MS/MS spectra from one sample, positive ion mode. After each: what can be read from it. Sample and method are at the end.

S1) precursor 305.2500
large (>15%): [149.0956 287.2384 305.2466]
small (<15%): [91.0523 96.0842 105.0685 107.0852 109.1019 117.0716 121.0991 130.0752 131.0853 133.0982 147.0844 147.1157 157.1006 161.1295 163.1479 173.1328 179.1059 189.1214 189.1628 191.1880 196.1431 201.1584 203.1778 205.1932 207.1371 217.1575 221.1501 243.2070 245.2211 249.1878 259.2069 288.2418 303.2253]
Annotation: The ion is C20H33O2+. Retention 11.8 min.

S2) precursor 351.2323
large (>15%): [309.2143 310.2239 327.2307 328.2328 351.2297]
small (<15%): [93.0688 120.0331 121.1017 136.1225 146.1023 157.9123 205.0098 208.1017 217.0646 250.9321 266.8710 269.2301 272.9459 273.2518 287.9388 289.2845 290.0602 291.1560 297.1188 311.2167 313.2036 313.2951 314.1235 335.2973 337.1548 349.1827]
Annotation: Tentative composition C22H32NaO2+. Another ion of the same compound would help confirm this. Retention 11.7 min.

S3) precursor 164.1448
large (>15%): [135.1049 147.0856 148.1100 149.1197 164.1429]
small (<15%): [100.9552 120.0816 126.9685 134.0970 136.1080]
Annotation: C11H18N+; most likely C11H17N as [M+H]+. No structure assigned. Retention 12.6 min.

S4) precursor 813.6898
large (>15%): [184.0727 [C5H15NO4P+] 813.6815 [C47H94N2O6P+ (precursor)]]
small (<15%): [98.9802 124.9989 185.0758 186.0772 811.5963 811.6700]
Annotation: Tentative composition C47H94N2O6P+. A better scan would help confirm this. Retention 12.4 min.

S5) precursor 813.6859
large (>15%): [184.0727 [C5H15NO4P+] 185.0827]
small (<15%): [124.9981 [C4HN2O3+] 135.0033 186.0743 194.1136 264.2700 309.2222 325.2249 353.8819 380.8962 430.8708 456.2984 [C25H45O5P+•] 461.0038 472.9118 479.7659 527.0444 533.7039 559.0366 561.9106 591.7485 678.7972 705.8478 728.1168 730.0675 746.8868 750.5518 750.7535 762.5892 768.9335 774.9440 778.8770 791.7936 810.5914 811.6736 811.9972]
Annotation: C47H94N2O6P+; most likely C47H93N2O6P as [M+H]+. No structure assigned. Retention 11.4 min.

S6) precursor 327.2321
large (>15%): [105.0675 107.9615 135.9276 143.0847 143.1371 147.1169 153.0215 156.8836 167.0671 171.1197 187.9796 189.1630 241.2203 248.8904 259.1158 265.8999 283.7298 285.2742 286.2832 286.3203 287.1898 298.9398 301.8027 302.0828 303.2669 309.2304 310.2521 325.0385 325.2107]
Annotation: Tentative composition C20H32NaO2+. Another ion of the same compound would help confirm this. Retention 11.8 min.

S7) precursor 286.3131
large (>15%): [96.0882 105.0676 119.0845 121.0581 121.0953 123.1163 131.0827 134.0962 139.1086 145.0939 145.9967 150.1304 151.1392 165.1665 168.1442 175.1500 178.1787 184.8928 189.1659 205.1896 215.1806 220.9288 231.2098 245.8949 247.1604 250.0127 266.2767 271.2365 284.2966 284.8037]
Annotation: The ion is C18H40NO+. A better scan would help confirm this. Retention 12.5 min.

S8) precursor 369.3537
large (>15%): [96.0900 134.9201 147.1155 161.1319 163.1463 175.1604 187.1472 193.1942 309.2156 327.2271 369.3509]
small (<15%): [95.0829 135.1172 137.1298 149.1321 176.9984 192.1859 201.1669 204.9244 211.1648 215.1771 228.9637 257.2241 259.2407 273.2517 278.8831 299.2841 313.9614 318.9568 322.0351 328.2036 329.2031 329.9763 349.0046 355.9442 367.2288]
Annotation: Tentative composition C27H45+. A better scan would help confirm this. Much of the strong signal is not assigned to this ion. Retention 11.8 min.

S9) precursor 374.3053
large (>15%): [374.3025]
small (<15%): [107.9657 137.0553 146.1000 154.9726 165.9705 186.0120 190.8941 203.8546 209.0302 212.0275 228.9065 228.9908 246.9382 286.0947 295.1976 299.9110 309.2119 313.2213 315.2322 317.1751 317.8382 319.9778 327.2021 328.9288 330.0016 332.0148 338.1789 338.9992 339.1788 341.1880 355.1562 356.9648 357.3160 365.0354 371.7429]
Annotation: Tentative composition C22H41NNaO2+. Another ion of the same compound would help confirm this. Retention 11.1 min.

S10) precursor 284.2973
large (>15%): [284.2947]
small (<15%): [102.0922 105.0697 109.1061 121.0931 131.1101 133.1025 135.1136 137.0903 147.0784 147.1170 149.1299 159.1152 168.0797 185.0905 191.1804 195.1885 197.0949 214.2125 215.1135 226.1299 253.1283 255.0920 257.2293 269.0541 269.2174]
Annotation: Tentative composition C18H38NO+. A better scan would help confirm this. Retention 12.5 min.

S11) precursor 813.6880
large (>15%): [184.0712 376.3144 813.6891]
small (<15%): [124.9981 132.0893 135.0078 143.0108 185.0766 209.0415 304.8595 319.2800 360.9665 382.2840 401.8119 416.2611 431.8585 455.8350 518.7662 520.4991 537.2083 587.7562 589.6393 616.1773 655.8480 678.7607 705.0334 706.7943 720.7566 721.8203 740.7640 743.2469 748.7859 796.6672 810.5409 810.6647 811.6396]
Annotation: Tentative composition C47H94N2O6P+. Retention 10.8 min.

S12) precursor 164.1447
large (>15%): [134.0956 [C9H12N+ (C2H6 lost)] 135.1040 [C9H13N+•] 149.1183 [C10H15N+•] 162.1267 164.1423 [C11H18N+ (precursor)]]
small (<15%): [99.9678 106.9631 107.0866 119.9700 120.0822 121.0941 122.0938 130.0684 132.0849 136.8527 142.0274 147.0808 147.1025 148.1108 [C10H14N+ (CH4 lost)] 162.1089]
Annotation: C11H18N+; most likely C11H17N as [M+H]+. No structure assigned. Retention 12.0 min.

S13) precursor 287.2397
large (>15%): [135.0804 [C9H11O+] 287.2374 [C20H31O+ (precursor)]]
small (<15%): [91.0524 92.0540 95.0841 105.0655 107.0860 [C8H11+] 109.0666 109.1008 115.0527 116.0577 117.0685 [C9H9+] 121.0631 123.1136 133.1024 135.0057 135.1179 136.0829 136.1110 137.0864 137.1032 137.1359 141.0660 149.0901 161.1323 177.1573 191.1779 215.1776 220.9376 259.2451 269.2270 285.2260]
Annotation: Tentative composition C20H31O+. Retention 12.2 min.

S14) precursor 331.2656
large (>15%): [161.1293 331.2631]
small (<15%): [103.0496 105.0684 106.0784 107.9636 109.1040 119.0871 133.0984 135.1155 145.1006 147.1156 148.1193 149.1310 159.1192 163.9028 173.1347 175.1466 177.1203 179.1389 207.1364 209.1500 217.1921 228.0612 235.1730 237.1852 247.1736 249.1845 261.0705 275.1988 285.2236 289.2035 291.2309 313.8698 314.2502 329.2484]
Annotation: Tentative composition C22H35O2+. Retention 12.0 min.

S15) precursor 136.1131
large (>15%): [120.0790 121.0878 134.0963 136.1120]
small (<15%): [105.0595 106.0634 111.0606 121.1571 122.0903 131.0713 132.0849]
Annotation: The ion is C9H14N+. Retention 12.1 min.

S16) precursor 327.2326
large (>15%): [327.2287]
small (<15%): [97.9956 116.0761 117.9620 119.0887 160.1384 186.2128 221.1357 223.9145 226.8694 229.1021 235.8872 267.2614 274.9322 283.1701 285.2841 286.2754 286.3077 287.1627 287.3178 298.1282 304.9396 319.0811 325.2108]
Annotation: Tentative composition C20H32NaO2+. Another ion of the same compound would help confirm this. Retention 10.6 min.

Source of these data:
Organism: Actinomyces naeslundii
Instrument: maXis
Preparation in this study: Biofilm cultures extracted with ethyl acetate, then acetonitrile/methanol; UHPLC Kinetex C18 column, Bruker maXis qTOF, ESI positive mode, m/z 100-2000, data-dependent MS/MS.
Study design: Oral bacterial isolate Actinomyces naeslundii was grown anaerobically in SHI medium and sampled at several time points to profile secreted peptidic small molecules by LC-MS/MS. The design compares extracts at different growth times, with two replicates each.
Run details: material: bacterial culture extract; time: 5 h; medium: SHI medium
Study: Actinomyces naeslundi oral isolate
Keywords: oral bacteria lcms
MassIVE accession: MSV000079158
